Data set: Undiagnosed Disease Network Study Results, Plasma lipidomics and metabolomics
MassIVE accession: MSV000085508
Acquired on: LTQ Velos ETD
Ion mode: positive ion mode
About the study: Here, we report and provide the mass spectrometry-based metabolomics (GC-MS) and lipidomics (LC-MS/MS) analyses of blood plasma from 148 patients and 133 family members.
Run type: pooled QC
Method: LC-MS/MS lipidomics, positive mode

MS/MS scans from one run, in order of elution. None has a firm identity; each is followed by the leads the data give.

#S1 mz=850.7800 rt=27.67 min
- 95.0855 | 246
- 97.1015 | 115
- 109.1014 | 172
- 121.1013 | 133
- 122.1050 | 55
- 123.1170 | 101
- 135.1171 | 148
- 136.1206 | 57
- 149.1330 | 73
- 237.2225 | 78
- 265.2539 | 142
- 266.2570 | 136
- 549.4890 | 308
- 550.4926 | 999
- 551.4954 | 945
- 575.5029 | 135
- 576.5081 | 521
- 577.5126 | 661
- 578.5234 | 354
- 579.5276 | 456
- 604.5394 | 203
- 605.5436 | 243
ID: Best ion formula, uncertain: C53H102NO6+. What was isolated is the M+2 isotope of that ion.

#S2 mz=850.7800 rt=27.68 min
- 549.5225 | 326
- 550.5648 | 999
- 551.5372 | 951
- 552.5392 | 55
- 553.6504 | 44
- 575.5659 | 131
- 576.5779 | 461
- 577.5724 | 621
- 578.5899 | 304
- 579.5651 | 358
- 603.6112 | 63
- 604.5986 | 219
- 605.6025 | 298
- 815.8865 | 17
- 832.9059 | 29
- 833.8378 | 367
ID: Best ion formula, uncertain: C53H102NO6+. What was isolated is the M+2 isotope of that ion.

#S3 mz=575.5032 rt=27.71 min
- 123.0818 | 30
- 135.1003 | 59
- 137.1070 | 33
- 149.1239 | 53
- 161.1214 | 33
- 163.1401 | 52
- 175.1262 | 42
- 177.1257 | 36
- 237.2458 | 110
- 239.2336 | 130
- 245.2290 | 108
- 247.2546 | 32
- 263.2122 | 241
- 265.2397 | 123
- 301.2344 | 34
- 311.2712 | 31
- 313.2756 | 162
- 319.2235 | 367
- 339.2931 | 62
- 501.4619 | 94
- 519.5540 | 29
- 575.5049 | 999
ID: Composition C37H67O4+; not identified further. A better scan would help confirm this.

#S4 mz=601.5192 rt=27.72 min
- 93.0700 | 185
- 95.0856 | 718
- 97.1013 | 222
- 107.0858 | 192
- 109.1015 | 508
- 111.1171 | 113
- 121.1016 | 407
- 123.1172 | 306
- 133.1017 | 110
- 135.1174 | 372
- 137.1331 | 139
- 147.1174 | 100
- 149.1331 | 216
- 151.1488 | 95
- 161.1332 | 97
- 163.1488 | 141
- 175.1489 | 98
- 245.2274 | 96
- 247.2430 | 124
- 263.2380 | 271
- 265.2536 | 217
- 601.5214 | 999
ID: Best ion formula, uncertain: C39H69O4+.
Annotated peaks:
601.5214 precursor
265.2536 C18H33O+
263.2380 C18H31O+
247.2430 C18H31+
245.2274 C18H29+
175.1489 C13H19+
163.1488 C12H19+
161.1332 C12H17+
151.1488 C11H19+
149.1331 C11H17+
147.1174 C11H15+
137.1331 C10H17+
135.1174 C10H15+
133.1017 C10H13+
123.1172 C9H15+
121.1016 C9H13+
111.1171 C8H15+
109.1015 C8H13+
107.0858 C8H11+
97.1013 C7H13+
95.0856 C7H11+
93.0700 C7H9+

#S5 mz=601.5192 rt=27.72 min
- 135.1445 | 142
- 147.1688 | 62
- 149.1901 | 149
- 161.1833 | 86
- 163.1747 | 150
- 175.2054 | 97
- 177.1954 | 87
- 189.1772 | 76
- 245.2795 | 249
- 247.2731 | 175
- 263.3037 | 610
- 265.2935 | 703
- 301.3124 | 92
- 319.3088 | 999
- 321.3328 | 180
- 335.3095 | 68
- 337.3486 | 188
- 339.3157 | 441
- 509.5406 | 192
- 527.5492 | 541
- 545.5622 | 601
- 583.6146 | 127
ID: Best ion formula, uncertain: C39H69O4+. A better scan would help confirm this. Some main peaks are unassigned, so the spectrum may be mixed.

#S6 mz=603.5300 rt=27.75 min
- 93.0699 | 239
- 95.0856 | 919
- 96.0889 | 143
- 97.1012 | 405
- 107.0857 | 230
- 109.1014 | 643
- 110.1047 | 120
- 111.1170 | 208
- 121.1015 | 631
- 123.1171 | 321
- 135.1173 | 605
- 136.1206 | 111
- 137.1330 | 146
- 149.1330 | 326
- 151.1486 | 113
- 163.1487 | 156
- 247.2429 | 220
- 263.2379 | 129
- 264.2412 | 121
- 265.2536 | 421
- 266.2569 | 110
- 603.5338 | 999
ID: Small ions: 163.1487 C12H19+, 151.1486 C11H19+, 149.1330 C11H17+, 137.1330 C10H17+, 135.1173 C10H15+, 123.1171 C9H15+, 121.1015 C9H13+, 111.1170 C8H15+, 109.1014 C8H13+, 107.0857 C8H11+, 97.1012 C7H13+, 95.0856 C7H11+, 93.0699 C7H9+. Formula candidates: C34H71N2O6+ 0.48.

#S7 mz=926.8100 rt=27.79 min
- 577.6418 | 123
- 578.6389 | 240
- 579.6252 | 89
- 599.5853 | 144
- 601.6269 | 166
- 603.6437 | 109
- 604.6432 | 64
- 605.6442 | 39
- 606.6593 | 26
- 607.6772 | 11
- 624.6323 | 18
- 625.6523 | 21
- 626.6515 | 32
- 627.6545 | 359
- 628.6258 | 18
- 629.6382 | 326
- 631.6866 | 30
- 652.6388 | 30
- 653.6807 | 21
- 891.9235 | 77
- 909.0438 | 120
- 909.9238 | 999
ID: Composition C59H106NO6+; not identified further. What was isolated is the M+2 isotope of that ion.

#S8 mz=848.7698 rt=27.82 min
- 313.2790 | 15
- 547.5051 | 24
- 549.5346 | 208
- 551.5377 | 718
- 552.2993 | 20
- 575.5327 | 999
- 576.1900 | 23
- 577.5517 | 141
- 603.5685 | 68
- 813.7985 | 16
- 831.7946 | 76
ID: Composition C53H102NO6+; not identified further. A better scan would help confirm this.

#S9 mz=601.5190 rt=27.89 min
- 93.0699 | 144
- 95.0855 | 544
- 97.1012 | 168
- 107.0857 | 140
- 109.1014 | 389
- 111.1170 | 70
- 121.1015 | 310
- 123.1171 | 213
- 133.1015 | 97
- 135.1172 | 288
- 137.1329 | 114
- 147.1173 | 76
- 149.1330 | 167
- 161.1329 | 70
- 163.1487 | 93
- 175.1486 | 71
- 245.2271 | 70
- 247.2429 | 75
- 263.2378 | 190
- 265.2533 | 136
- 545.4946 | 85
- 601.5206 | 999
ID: Best ion formula, uncertain: C39H69O4+.
Annotated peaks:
601.5206 precursor
545.4946 C36H65O3+ (C3H4O lost)
265.2533 C18H33O+
263.2378 C18H31O+
247.2429 C18H31+
245.2271 C18H29+
175.1486 C13H19+
163.1487 C12H19+
161.1329 C12H17+
149.1330 C11H17+
147.1173 C11H15+
137.1329 C10H17+
135.1172 C10H15+
133.1015 C10H13+
123.1171 C9H15+
121.1015 C9H13+
111.1170 C8H15+
109.1014 C8H13+
107.0857 C8H11+
97.1012 C7H13+
95.0855 C7H11+
93.0699 C7H9+

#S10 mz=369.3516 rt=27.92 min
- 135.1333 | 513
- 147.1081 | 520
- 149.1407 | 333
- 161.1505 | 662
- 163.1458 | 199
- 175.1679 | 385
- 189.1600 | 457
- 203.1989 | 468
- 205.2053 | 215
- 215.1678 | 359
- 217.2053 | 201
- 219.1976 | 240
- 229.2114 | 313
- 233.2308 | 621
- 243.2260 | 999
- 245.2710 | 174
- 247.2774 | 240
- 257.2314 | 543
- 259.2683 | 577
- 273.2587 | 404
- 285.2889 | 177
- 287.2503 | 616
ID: Composition C27H45+; not identified further. A better scan would help confirm this. Some main peaks are unassigned, so the spectrum may be mixed.

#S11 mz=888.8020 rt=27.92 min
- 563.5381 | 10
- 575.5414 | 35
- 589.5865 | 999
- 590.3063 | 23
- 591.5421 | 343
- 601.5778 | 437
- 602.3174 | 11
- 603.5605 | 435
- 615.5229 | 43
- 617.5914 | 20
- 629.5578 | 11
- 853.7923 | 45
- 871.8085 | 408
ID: Best ion formula, uncertain: C56H106NO6+.

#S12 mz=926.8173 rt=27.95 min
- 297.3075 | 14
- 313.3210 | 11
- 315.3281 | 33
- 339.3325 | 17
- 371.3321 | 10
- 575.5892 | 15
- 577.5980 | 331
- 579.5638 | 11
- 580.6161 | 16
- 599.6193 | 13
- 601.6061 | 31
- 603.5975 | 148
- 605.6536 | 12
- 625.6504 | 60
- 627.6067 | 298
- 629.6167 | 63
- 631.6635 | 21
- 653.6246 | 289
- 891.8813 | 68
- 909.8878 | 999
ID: Best ion formula, uncertain: C59H108NO6+.

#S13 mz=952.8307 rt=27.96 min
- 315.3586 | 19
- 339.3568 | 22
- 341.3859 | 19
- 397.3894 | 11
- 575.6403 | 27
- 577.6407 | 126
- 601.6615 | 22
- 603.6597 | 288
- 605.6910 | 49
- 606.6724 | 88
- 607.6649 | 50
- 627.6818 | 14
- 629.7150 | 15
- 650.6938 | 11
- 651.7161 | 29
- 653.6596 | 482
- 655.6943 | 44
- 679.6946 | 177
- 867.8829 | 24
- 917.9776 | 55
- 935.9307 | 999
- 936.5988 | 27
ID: Best ion formula, uncertain: C61H110NO6+. A better scan would help confirm this.

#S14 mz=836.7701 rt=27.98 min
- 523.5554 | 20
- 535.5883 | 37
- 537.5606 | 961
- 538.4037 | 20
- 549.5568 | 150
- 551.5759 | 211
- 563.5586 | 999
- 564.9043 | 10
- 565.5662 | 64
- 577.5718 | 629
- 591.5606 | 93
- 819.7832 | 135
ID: Best ion formula, uncertain: C52H102NO6+. A better scan would help confirm this.

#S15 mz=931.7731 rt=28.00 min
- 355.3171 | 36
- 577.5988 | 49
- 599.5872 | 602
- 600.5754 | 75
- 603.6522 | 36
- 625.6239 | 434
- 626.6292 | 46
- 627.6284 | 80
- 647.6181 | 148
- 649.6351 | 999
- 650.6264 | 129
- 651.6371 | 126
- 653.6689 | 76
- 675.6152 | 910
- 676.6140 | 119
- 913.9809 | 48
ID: Composition C59H104NaO6+; not identified further. A better scan would help confirm this.
